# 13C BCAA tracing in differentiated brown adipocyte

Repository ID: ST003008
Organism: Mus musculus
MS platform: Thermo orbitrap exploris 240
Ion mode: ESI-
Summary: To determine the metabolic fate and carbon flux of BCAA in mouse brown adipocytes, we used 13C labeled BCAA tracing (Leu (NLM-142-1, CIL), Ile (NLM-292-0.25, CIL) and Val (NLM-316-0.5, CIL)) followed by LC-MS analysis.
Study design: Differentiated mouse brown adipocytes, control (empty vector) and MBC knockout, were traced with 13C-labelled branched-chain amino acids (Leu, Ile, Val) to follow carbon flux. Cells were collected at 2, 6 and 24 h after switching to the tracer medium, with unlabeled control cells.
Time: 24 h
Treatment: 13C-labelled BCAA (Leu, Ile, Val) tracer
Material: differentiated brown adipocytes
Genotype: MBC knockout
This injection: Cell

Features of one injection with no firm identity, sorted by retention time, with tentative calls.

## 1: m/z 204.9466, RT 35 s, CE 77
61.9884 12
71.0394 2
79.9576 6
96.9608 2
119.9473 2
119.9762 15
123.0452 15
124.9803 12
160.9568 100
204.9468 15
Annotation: Losses from the precursor: CO2 to 160.9568. Candidate ion formulas, none certain: C7H3Cl2O3- (39% of fragment height).

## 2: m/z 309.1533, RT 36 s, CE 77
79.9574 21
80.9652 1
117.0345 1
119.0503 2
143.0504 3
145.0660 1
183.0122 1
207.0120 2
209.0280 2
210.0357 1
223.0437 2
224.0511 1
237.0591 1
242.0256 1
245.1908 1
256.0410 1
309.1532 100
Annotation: Candidate ion formulas, none certain: C17H25O3S- (85% of fragment height). If right, neutral C17H26O3S, [M-H]-. Assuming C17H25O3S-: assigned ions: 237.0591 C12H13O3S-, 223.0437 C11H11O3S-, 209.0280 C10H9O3S-, 183.0122 C8H7O3S-, 143.0504 C10H7O-, 119.0503 C8H7O-.

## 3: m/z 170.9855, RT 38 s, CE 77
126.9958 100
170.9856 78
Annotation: Ion C7H4ClO3-, likely [M-H]- of C7H5ClO3; structure open. Class: Benzene and substituted derivatives. A better scan would help confirm this.
Fragment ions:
- m/z 126.9958 C6H4ClO- (CO2 lost)
- m/z 170.9856 precursor
Structure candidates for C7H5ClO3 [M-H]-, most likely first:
- 5-chlorosalicylic acid, O=C(O)c1cc(Cl)ccc1O, p=0.27
- 4-Chlorosalicylic acid, O=C(O)c1ccc(Cl)cc1O, p=0.05
- 3-chloro-2-hydroxybenzoic acid, O=C(O)c1cccc(Cl)c1O, p=0.05
- none of these, p=0.63

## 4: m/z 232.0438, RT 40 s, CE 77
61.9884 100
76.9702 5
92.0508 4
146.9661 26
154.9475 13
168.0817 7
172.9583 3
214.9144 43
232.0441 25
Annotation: Reads as inorganic or metal-containing ion.

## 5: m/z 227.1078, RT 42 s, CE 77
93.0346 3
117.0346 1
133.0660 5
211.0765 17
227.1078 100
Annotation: Likely Bisphenol A, CC(C)(c1ccc(O)cc1)c1ccc(O)cc1 (C15H16O2, [M-H]-). Class: Benzene and substituted derivatives.
Fragment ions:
- m/z 93.0346 C6H5O- (piece *c1ccc(O)cc1)
- m/z 117.0346 C8H5O-
- m/z 133.0660 C9H9O- (piece *C(C)(C)c1ccc(O)cc1)
- m/z 211.0765 C14H11O2- (CH4 lost)
- m/z 227.1078 precursor
Structure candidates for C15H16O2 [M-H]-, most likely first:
- Bisphenol A, CC(C)(c1ccc(O)cc1)c1ccc(O)cc1, p=0.80
- none of these, p=0.20

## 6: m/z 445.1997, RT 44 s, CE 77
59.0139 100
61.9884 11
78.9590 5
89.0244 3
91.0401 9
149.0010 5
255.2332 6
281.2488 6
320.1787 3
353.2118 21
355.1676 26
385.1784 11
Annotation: Losses from the precursor: C2H4O2 to 385.1784. Low-mass fragments fit 91.0401 C3H7O3-, 59.0139 C2H3O2-.

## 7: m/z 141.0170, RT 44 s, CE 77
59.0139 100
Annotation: Ion formula probably C4H6NaO4-. Another ion of the same compound would help confirm this.
Fragment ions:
- m/z 59.0139 C2H3O2- (C2H3NaO2 lost)

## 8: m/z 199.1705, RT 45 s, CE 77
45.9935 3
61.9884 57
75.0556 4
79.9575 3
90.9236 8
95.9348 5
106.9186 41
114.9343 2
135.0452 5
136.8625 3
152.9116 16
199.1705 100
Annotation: Ion formula probably C12H23O2-.

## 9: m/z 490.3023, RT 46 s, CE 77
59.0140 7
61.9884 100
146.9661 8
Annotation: Low-mass fragments fit 59.0140 C2H3O2-. Candidate ion formulas, none certain: C24H44NO9- (66% of fragment height).

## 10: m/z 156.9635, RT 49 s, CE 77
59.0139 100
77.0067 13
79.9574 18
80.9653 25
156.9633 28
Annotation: Ion C2H5O4S2-, likely [M-H]- of C2H6O4S2; structure open. The spectrum may be mixed.
Fragment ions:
- m/z 59.0139 C2H3O2- (H2O2S2 lost)
- m/z 77.0067 C2H5OS- (SO3 lost)
- m/z 80.9653 HO3S- (C2H4OS lost)
- m/z 156.9633 precursor
Structure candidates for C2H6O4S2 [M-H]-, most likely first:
- 1-hydroxy-1-sulfanylethanesulfonic acid, CC(O)(S)S(=O)(=O)O, p=0.24
- methylsulfanylmethyl hydrogen sulfate, CSCOS(=O)(=O)O, p=0.04
- sulfosulfanyloxyethane, CCOSS(=O)(=O)O, p=0.04
- (1-hydroxy-1-sulfanylethyl) hydrogen sulfite, CC(O)(S)OS(=O)O, p=0.03
- none of these, p=0.65

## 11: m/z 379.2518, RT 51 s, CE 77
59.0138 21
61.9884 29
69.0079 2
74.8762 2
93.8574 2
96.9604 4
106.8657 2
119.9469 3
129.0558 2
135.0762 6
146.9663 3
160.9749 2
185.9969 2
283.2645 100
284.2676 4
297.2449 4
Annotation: Low-mass fragments fit 59.0138 C2H3O2-. Candidate ion formulas, none certain: C19H39O5S- (40% of fragment height).

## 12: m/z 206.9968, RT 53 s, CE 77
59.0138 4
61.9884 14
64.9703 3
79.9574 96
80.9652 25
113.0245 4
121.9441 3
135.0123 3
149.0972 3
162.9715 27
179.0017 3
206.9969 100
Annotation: Ion formula probably C6H7O6S-. The spectrum may be mixed.
Fragment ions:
- m/z 80.9652 HO3S-
- m/z 162.9715 C4H3O5S- (C2H4O lost)
- m/z 206.9969 precursor

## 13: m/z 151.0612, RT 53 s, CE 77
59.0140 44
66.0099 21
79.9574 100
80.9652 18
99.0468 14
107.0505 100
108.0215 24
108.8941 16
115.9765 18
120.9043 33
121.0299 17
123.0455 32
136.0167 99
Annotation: The ion is C5H11O5-. Some main peaks are unassigned, so the spectrum may be mixed.

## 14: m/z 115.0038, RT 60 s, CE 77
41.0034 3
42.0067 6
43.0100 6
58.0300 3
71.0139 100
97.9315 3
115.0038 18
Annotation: The ion is C4H3O4-. A better scan would help confirm this.
Fragment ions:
- m/z 71.0139 C3H3O2- (CO2 lost)
- m/z 115.0038 precursor

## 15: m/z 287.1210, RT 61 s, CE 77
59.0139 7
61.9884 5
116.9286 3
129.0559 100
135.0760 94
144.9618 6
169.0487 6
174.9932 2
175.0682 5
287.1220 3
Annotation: Low-mass fragments fit 129.0559 C6H9O3-, 59.0139 C2H3O2-.

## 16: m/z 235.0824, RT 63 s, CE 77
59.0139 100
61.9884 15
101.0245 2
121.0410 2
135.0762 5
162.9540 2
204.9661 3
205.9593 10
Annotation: Ion formula probably C9H15O7-. This spectrum alone may not be enough to confirm it.
Fragment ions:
- m/z 59.0139 C2H3O2-

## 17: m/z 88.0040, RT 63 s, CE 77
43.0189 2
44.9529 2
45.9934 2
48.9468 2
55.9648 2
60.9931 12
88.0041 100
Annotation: The ion is C2H2NO3-. Class: Carboxylic acids and derivatives. A better scan would help confirm this.
Fragment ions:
- m/z 60.9931 CHO3- (HCN lost)
- m/z 88.0041 precursor

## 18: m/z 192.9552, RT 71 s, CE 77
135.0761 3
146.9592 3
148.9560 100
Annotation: Reads as inorganic or metal-containing ion. The spectrum may be mixed.

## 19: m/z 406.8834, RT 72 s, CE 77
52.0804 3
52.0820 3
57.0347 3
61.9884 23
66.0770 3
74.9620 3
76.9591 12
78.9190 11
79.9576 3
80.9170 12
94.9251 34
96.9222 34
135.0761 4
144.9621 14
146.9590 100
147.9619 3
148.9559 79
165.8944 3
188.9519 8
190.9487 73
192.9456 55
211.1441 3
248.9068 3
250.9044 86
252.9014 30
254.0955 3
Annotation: Reads as inorganic or metal-containing ion.
